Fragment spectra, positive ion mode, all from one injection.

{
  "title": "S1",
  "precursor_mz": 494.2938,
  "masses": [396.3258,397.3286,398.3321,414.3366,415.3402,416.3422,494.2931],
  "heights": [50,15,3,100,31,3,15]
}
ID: Likely formula C27H43NO5S ([M+H]+, ion C27H44NO5S+). It comes off at 5.5 min.
Peak assignments: 396.3258 C27H42NO+ loss of H2O4S | 414.3366 C27H44NO2+ loss of SO3 | 494.2931 C27H44NO5S+ (precursor)

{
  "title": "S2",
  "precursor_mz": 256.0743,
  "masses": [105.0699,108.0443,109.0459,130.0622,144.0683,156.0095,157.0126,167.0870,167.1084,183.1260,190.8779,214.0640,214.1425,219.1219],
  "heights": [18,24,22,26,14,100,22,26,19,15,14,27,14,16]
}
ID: Precursor loses C2H2O to 214.0640. Fragments with one fitting formula: 108.0443 C6H6NO+, 105.0699 C8H9+. It comes off at 5.6 min.

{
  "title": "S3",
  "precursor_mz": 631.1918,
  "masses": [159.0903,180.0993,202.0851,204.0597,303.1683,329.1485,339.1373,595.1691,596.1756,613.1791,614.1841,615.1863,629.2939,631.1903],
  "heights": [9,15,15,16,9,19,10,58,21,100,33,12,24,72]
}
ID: Precursor loses H2O to 613.1791, 2 H2O to 595.1691. Fragments with one fitting formula: 159.0903 C10H11N2+. It comes off at 5.6 min.

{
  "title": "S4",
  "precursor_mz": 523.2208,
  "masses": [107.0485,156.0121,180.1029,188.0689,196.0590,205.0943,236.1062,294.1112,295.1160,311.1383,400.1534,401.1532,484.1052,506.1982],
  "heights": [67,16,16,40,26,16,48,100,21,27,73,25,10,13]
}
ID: Tentative formulas, best first: C24H35N4O7S+ (score 0.25, explains 90%). It comes off at 5.7 min.

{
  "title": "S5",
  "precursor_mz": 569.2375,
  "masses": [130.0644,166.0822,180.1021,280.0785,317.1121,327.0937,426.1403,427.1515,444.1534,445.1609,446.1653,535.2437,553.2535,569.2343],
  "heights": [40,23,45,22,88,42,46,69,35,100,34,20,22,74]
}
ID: Fragments with one fitting formula: 130.0644 C9H8N+. It comes off at 5.7 min.

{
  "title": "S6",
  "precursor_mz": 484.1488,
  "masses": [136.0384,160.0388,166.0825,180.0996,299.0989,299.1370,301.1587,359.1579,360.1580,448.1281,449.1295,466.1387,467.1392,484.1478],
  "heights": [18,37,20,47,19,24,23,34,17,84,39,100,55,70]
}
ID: Tentative composition C27H22N3O6+. It comes off at 5.8 min.

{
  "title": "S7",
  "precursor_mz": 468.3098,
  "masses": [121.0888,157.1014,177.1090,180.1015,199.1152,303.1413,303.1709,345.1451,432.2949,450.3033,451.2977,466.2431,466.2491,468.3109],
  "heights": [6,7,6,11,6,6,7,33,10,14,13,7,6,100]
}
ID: Fragments with one fitting formula: 157.1014 C12H13+. It comes off at 5.8 min.

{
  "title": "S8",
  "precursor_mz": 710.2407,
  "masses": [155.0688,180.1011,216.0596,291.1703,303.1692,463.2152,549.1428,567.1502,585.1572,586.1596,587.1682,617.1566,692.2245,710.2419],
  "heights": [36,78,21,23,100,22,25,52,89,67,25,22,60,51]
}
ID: Tentative formulas, best first: C34H41NNaO14+ (score 0.11, explains 100%). It comes off at 5.8 min.

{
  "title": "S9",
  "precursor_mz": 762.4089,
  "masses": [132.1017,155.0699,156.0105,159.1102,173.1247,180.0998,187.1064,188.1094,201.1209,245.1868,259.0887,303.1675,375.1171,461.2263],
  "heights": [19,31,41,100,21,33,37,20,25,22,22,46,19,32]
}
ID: Fragments with one fitting formula: 155.0699 C8H11O3+, 132.1017 C6H14NO2+. It comes off at 5.8 min.

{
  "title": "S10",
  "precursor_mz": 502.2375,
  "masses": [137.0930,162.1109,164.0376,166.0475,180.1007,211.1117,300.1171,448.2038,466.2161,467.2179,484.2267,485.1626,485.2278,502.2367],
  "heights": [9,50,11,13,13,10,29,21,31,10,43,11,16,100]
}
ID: Precursor loses H2O to 484.2267, 2 H2O to 466.2161, 3 H2O to 448.2038. It comes off at 5.9 min.

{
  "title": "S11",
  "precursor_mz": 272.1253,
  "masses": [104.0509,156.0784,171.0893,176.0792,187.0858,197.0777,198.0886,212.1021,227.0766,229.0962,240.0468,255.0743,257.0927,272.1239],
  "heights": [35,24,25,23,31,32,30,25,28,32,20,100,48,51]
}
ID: Not annotated. It comes off at 5.9 min.

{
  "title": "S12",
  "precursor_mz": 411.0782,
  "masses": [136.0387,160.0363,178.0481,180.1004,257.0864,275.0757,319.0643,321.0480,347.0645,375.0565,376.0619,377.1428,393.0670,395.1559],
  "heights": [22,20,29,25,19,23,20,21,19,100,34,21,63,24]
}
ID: Precursor loses H2O to 393.0670, 2 H2O to 375.0565. It comes off at 5.9 min.

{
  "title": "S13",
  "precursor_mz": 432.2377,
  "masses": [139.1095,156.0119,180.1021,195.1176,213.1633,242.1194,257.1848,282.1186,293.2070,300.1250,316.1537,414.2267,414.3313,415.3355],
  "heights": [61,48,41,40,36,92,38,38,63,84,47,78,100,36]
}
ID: Precursor loses H2O to 414.2267. It comes off at 5.9 min.

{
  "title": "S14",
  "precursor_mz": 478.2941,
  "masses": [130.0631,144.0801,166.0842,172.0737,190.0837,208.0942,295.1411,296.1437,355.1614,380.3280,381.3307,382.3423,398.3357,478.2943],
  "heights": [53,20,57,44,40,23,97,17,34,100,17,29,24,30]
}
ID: Precursor loses SO3 to 398.3357. Fragments with one fitting formula: 144.0801 C10H10N+. It comes off at 5.9 min.

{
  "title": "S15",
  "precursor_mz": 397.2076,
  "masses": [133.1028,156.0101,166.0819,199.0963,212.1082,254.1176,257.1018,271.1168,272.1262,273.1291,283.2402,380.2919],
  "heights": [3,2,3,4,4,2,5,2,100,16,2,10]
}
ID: Tentative composition C18H29N4O6+. The call may need more than this one scan. It comes off at 6.0 min.
Chance of each structure for C18H28N4O6 [M+H]+: 0.10 CCC(C)C(NC(=O)C1CCC(=O)N1)C(=O)NCC(=O)N1CCCC1C(=O)O (in silico) | 0.03 CC(C)CC(NC(=O)C1CCC(=O)N1)C(=O)NCC(=O)N1CCCC1C(=O)O | 0.87 other
Peak assignments: 257.1018 C12H17O6+ | 272.1262 C16H18NO3+

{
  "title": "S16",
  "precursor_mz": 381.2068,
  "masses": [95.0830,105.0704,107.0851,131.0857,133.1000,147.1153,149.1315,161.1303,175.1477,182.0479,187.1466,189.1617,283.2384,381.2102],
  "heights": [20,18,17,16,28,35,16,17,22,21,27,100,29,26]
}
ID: Fragments with one fitting formula: 149.1315 C11H17+, 133.1000 C10H13+, 131.0857 C10H11+, 107.0851 C8H11+, 105.0704 C8H9+. It comes off at 6.0 min.

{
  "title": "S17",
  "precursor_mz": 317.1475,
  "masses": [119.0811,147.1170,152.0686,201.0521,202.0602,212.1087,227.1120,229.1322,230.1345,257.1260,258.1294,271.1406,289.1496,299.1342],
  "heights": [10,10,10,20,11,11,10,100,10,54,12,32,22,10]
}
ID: Tentative composition C17H21N2O4+. This scan alone may not settle the call. It comes off at 6.0 min.
Peak assignments: 119.0811 C4H11N2O2+ | 147.1170 C11H15+ | 202.0602 C12H10O3+• | 229.1322 C14H17N2O+ loss of C3H4O3 | 257.1260 C15H17N2O2+ loss of C2H4O2

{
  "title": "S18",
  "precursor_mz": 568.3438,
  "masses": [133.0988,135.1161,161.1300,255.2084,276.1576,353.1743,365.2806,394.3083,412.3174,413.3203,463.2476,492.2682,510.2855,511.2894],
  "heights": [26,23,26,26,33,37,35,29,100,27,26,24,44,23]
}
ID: Fragments with one fitting formula: 135.1161 C10H15+. It comes off at 6.0 min.

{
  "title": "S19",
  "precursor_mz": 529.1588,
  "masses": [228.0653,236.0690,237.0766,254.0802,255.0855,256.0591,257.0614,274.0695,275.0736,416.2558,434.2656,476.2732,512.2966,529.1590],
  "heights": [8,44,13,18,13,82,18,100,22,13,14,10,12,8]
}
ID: Tentative formulas, best first: C29H25N2O8+ (score 0.30, explains 64%). It comes off at 6.1 min.

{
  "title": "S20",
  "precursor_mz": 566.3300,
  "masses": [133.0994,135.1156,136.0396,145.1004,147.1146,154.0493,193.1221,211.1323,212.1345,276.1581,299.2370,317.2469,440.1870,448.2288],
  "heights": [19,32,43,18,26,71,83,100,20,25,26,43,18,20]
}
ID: Fragments with one fitting formula: 145.1004 C11H13+, 135.1156 C10H15+. It comes off at 6.1 min.

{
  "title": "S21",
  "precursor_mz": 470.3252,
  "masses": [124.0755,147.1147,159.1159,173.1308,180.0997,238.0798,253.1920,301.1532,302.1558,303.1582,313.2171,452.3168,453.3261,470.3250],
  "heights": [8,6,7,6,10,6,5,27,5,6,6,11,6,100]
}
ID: Tentative composition C29H44NO4+. This ion alone may not settle the call. It comes off at 6.2 min.

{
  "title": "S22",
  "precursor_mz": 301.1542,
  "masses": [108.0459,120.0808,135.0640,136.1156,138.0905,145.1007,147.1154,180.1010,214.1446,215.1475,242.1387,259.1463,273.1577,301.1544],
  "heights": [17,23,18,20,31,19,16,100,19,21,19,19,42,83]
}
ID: Tentative composition C17H21N2O3+. It comes off at 6.2 min.
Peak assignments: 120.0808 C8H10N+ | 138.0905 C8H12NO+ | 145.1007 C11H13+ | 147.1154 C11H15+ | 180.1010 C10H14NO2+ | 214.1446 C14H18N2+• | 242.1387 C15H18N2O+• | 273.1577 C16H21N2O2+ loss of CO | 301.1544 C17H21N2O3+ (precursor)

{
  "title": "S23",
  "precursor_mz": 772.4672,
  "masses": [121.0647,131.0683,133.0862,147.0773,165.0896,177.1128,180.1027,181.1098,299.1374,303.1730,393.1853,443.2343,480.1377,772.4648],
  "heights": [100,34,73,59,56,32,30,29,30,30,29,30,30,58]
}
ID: Fragments with one fitting formula: 133.0862 C6H13O3+, 121.0647 C8H9O+. It comes off at 6.2 min.

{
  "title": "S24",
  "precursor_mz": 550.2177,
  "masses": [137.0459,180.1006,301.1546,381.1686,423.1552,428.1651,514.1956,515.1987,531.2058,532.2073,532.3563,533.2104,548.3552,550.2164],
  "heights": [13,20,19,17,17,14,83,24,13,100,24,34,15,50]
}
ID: Tentative composition C29H32N3O8+. It comes off at 6.2 min.
Peak assignments: 137.0459 C7H7NO2+• | 180.1006 C10H14NO2+ | 301.1546 C17H21N2O3+ | 381.1686 C23H25O5+ | 514.1956 C29H28N3O6+ loss of 2 H2O | 532.2073 C29H30N3O7+ loss of H2O | 550.2164 C29H32N3O8+ (precursor)

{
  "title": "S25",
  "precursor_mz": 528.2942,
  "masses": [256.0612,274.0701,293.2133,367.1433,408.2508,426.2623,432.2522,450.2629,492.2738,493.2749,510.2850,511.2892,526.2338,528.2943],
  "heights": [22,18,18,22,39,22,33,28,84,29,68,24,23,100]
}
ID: Tentative composition C30H42NO7+. It comes off at 6.3 min.
Peak assignments: 274.0701 C14H12NO5+ | 293.2133 C21H27N+• | 408.2508 C26H34NO3+ | 426.2623 C26H36NO4+ | 432.2522 C28H34NO3+ loss of C2H8O4 | 450.2629 C28H36NO4+ loss of C2H6O3 | 492.2738 C30H38NO5+ loss of 2 H2O | 510.2850 C30H40NO6+ loss of H2O | 528.2943 C30H42NO7+ (precursor)

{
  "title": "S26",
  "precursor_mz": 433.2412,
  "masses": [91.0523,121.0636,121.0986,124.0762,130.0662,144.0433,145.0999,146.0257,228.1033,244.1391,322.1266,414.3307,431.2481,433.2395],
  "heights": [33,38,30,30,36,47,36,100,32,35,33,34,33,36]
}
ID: Fragments with one fitting formula: 145.0999 C11H13+, 124.0762 C7H10NO+. It comes off at 6.3 min.

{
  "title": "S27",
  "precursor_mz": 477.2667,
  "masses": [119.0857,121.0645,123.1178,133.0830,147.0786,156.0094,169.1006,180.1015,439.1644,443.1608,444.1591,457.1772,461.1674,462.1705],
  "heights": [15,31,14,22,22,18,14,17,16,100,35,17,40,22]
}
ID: Fragments with one fitting formula: 169.1006 C13H13+, 119.0857 C9H11+. It comes off at 6.4 min.

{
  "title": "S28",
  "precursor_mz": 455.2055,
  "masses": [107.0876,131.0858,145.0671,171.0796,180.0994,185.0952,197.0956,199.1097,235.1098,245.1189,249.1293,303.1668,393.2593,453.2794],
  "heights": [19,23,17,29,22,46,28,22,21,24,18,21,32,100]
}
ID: Tentative composition C26H31O7+. It comes off at 6.4 min.

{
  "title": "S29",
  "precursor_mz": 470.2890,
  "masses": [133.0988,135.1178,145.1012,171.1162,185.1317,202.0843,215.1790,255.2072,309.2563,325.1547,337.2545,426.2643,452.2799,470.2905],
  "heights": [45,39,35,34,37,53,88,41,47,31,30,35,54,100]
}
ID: Tentative composition C28H40NO5+. It comes off at 6.4 min.
Peak assignments: 145.1012 C11H13+ | 171.1162 C13H15+ | 185.1317 C14H17+ | 202.0843 C12H12NO2+ | 215.1790 C16H23+ | 309.2563 C23H33+ | 426.2643 C26H36NO4+ loss of C2H4O | 452.2799 C28H38NO4+ loss of H2O | 470.2905 C28H40NO5+ (precursor)

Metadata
The study covers: Homo sapiens, Rattus norvegicus
MS platform: maXis
Preparation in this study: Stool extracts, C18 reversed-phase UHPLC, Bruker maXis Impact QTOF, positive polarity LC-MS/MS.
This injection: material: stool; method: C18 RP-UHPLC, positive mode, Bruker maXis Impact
Data set: Global Stool Dataset - C18-LC-MS/MS Positive polarity
Keywords: Stool
Accession: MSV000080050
